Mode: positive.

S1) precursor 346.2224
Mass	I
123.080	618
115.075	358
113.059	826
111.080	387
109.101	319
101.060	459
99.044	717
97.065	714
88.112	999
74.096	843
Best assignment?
Best ion formula, uncertain: C17H32NO6+. A better scan would help confirm this. (p = 0.88). RT = 28.8 min Collision energy 30.
Peak assignments: 74.096 C4H12N+ | 88.112 C5H14N+ | 97.065 C6H9O+ | 99.044 C5H7O2+ | 101.060 C5H9O2+ | 109.101 C8H13+ | 111.080 C7H11O+ | 113.059 C6H9O2+ | 115.075 C6H11O2+ | 123.080 C8H11O+

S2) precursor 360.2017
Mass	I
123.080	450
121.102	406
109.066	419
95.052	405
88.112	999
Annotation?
Best ion formula, uncertain: C17H30NO7+. A better scan would help confirm this. (p = 0.87) The spectrum may be mixed. RT = 28.8 min Collision energy 30.
Peak assignments: 88.112 C5H14N+ | 123.080 C8H11O+

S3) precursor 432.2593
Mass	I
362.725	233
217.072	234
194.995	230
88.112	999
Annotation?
Best ion formula, uncertain: C21H38NO8+. A better scan would help confirm this. (p = 0.83) The spectrum may be mixed. RT = 28.8 min Collision energy 30.
Peak assignments: 88.112 C5H14N+

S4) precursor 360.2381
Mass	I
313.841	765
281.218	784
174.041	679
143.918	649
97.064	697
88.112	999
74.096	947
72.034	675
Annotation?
Best ion formula, uncertain: C18H34NO6+. A better scan would help confirm this. The spectrum may be mixed. RT = 28.8 min Collision energy 30.

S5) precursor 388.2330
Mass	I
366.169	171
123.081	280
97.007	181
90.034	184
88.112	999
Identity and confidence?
Best ion formula, uncertain: C19H34NO7+. A better scan would help confirm this. (p = 0.83) The spectrum may be mixed. RT = 28.8 min Collision energy 30.
Peak assignments: 88.112 C5H14N+ | 90.034 C6H4N+ | 123.081 C8H11O+

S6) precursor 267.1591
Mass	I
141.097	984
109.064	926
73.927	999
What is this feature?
Composition C15H23O4+; not identified further. A better scan would help confirm this. RT = 28.8 min Collision energy 30.

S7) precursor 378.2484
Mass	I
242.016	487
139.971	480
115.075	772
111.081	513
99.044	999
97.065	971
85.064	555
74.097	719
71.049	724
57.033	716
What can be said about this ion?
Composition C18H36NO7+; not identified further. A better scan would help confirm this. (p = 0.96) The spectrum may be mixed. RT = 28.7 min Collision energy 30.
Peak assignments: 57.033 C3H5O+ | 71.049 C4H7O+ | 85.064 C5H9O+ | 97.065 C6H9O+ | 99.044 C5H7O2+ | 111.081 C7H11O+ | 115.075 C6H11O2+

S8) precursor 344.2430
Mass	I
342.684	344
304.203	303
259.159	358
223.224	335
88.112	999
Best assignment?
Best ion formula, uncertain: C18H34NO5+. The spectrum may be mixed. RT = 28.8 min Collision energy 30.

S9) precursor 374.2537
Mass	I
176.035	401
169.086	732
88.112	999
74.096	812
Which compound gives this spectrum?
Best ion formula, uncertain: C19H36NO6+. A better scan would help confirm this. (p = 0.88) The spectrum may be mixed. RT = 28.8 min Collision energy 30.
Peak assignments: 74.096 C4H12N+ | 88.112 C5H14N+ | 169.086 C9H13O3+

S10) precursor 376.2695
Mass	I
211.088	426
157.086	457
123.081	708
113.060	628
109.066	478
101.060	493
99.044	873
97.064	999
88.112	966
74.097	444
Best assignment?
Best ion formula, uncertain: C19H38NO6+. A better scan would help confirm this. (p = 0.72) The spectrum may be mixed. RT = 28.8 min Collision energy 30.
Peak assignments: 74.097 C4H12N+ | 88.112 C5H14N+ | 97.064 C6H9O+ | 99.044 C5H7O2+ | 101.060 C5H9O2+ | 109.066 C7H9O+ | 113.060 C6H9O2+ | 123.081 C8H11O+ | 157.086 C8H13O3+

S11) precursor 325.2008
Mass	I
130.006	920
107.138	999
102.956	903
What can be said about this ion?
Composition C18H29O5+; not identified further. A better scan would help confirm this. The spectrum may be mixed. RT = 28.8 min Collision energy 30.

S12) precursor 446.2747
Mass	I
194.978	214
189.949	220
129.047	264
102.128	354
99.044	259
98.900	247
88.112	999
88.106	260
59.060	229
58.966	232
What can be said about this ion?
Best ion formula, uncertain: C22H40NO8+. A better scan would help confirm this. Much of the strong signal is not assigned to this ion. The spectrum may be mixed. RT = 28.8 min Collision energy 30.

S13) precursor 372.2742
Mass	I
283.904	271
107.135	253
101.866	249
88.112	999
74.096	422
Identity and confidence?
Best ion formula, uncertain: C20H38NO5+. (p = 0.89) The spectrum may be mixed. RT = 28.8 min Collision energy 30.
Peak assignments: 74.096 C4H12N+ | 88.112 C5H14N+

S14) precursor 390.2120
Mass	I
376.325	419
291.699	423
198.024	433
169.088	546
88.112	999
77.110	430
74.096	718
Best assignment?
Best ion formula, uncertain: C18H32NO8+. A better scan would help confirm this. (p = 0.81) The spectrum may be mixed. RT = 28.8 min Collision energy 30.
Peak assignments: 74.096 C4H12N+ | 88.112 C5H14N+ | 169.088 C12H11N+• | 198.024 C4H8NO8+ loss of C14H24

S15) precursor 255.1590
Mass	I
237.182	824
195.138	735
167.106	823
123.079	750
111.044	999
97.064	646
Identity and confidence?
Best ion formula, uncertain: C14H23O4+. (p = 0.82) The spectrum may be mixed. RT = 28.8 min Collision energy 30.
Peak assignments: 97.064 C6H9O+ loss of C8H14O3 | 111.044 C6H7O2+ loss of C8H16O2 | 167.106 C10H15O2+ loss of C4H8O2 | 195.138 C12H19O2+ loss of C2H4O2

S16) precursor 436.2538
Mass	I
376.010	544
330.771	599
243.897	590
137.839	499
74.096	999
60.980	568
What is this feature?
Best ion formula, uncertain: C20H38NO9+. Another ion of the same compound would help confirm this. Much of the strong signal is not assigned to this ion. RT = 28.7 min Collision energy 30.

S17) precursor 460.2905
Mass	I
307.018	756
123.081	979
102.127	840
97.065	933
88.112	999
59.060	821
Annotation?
Best ion formula, uncertain: C23H42NO8+. A better scan would help confirm this. (p = 0.83). RT = 28.8 min Collision energy 30.
Peak assignments: 88.112 C5H14N+ | 97.065 C6H9O+ | 102.127 C6H16N+ | 123.081 C8H11O+

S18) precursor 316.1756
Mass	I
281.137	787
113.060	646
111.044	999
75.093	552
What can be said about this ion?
Best ion formula, uncertain: C15H26NO6+. A better scan would help confirm this. (p = 0.88) The spectrum may be mixed. RT = 28.8 min Collision energy 30.
Peak assignments: 111.044 C6H7O2+ | 113.060 C6H9O2+ | 281.137 C15H21O5+ loss of H2O + NH3

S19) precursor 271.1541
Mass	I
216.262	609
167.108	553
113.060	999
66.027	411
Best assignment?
Composition C14H23O5+; not identified further. Another ion of the same compound would help confirm this. The spectrum may be mixed. RT = 28.8 min Collision energy 30.

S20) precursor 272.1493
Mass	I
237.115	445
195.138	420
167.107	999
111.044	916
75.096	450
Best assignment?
C13H22NO5+; most likely C13H18O5 as [M+NH4]+. No structure assigned. A better scan would help confirm this. (p = 0.86). RT = 28.8 min Collision energy 30.
Peak assignments: 111.044 C6H7O2+ loss of C7H15NO3 | 167.107 C10H15O2+ loss of C3H7NO3 | 195.138 C12H19O2+ loss of CH3NO3

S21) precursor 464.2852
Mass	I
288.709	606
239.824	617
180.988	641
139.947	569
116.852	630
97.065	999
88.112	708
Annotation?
Best ion formula, uncertain: C22H42NO9+. A better scan would help confirm this. Much of the strong signal is not assigned to this ion. RT = 28.7 min Collision energy 30.

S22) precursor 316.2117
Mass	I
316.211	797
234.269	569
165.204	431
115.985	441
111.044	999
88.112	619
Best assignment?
Best ion formula, uncertain: C16H30NO5+. A better scan would help confirm this. (p = 0.88). RT = 28.7 min Collision energy 30.
Peak assignments: 88.112 C5H14N+ | 111.044 C6H7O2+ | 316.211 C16H30NO5+ (precursor)

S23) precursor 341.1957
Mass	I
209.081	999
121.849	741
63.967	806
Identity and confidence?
Best ion formula, uncertain: C18H29O6+. A better scan would help confirm this. The spectrum may be mixed. RT = 28.8 min Collision energy 30.

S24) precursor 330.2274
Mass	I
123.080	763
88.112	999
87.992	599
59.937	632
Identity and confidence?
Best ion formula, uncertain: C17H32NO5+. (p = 0.89) The spectrum may be mixed. RT = 28.7 min Collision energy 30.
Peak assignments: 88.112 C5H14N+ | 123.080 C8H11O+

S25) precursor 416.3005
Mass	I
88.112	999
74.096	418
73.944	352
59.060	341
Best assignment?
Best ion formula, uncertain: C22H42NO6+. A better scan would help confirm this. (p = 0.73) The spectrum may be mixed. RT = 28.8 min Collision energy 30.
Peak assignments: 74.096 C4H12N+ | 88.112 C5H14N+

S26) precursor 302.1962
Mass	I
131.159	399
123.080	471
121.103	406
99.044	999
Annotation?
Best ion formula, uncertain: C15H28NO5+. (p = 0.82). RT = 28.8 min Collision energy 30.
Peak assignments: 99.044 C5H7O2+ | 123.080 C8H11O+ loss of C7H17NO4

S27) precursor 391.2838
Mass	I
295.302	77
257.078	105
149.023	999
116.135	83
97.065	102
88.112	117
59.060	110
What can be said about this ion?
Best ion formula, uncertain: C24H39O4+. (p = 0.65) The spectrum may be mixed. RT = 28.7 min Collision energy 30.
Peak assignments: 97.065 C6H9O+ | 149.023 C8H5O3+

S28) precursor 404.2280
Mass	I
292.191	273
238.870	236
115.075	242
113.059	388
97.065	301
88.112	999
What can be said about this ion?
Best ion formula, uncertain: C19H34NO8+. A better scan would help confirm this. (p = 0.87) The spectrum may be mixed. RT = 28.8 min Collision energy 30.
Peak assignments: 88.112 C5H14N+ | 97.065 C6H9O+ | 113.059 C6H9O2+ | 115.075 C6H11O2+

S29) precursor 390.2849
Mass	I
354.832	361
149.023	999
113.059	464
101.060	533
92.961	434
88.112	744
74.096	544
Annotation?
Best ion formula, uncertain: C20H40NO6+. A better scan would help confirm this. (p = 0.83) The spectrum may be mixed. RT = 28.8 min Collision energy 30.
Peak assignments: 74.096 C4H12N+ | 88.112 C5H14N+ | 101.060 C5H9O2+ | 113.059 C6H9O2+ | 149.023 C8H5O3+

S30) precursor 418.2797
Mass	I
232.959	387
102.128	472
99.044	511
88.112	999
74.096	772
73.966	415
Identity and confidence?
Best ion formula, uncertain: C21H40NO7+. A better scan would help confirm this. (p = 0.89) The spectrum may be mixed. RT = 28.7 min Collision energy 30.
Peak assignments: 74.096 C4H12N+ | 88.112 C5H14N+ | 99.044 C5H7O2+ | 102.128 C6H16N+

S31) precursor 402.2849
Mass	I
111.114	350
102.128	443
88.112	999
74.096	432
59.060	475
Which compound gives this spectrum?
Best ion formula, uncertain: C21H40NO6+. A better scan would help confirm this. (p = 0.89) The spectrum may be mixed. RT = 28.8 min Collision energy 30.
Peak assignments: 74.096 C4H12N+ | 88.112 C5H14N+ | 102.128 C6H16N+

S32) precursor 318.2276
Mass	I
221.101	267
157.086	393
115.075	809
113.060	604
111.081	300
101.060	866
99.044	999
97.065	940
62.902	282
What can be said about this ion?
Best ion formula, uncertain: C16H32NO5+. (p = 0.83) The spectrum may be mixed. RT = 28.8 min Collision energy 30.
Peak assignments: 97.065 C6H9O+ | 99.044 C5H7O2+ | 101.060 C5H9O2+ | 111.081 C7H11O+ | 113.060 C6H9O2+ | 115.075 C6H11O2+ | 157.086 C8H13O3+ loss of C8H19NO2

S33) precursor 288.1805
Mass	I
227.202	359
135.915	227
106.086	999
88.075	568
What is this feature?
Composition C14H26NO5+; not identified further. A better scan would help confirm this. (p = 0.95). RT = 28.8 min Collision energy 30.
Peak assignments: 88.075 C4H10NO+ | 106.086 C4H12NO2+ loss of C10H14O3

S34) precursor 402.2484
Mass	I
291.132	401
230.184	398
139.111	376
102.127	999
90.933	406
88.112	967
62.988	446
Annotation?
Best ion formula, uncertain: C20H36NO7+. Another ion of the same compound would help confirm this. (p = 0.89). RT = 28.7 min Collision energy 30.
Peak assignments: 88.112 C5H14N+ | 102.127 C6H16N+ | 139.111 C9H15O+

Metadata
Organism: Caenorhabditis elegans
Acquired on: Thermo Orbitrap ID-X Tribrid
Study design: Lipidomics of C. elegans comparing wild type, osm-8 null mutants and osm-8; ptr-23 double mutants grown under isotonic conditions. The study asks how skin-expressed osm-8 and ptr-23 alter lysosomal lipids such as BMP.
Genotype: osm-8(dr170) mutant
Time: day 1 adult
Method: positive mode lipidomics, C18
Material: whole worms (day 1 adults)
Medium: NGM plates with OP50, 51 mM NaCl
Dataset: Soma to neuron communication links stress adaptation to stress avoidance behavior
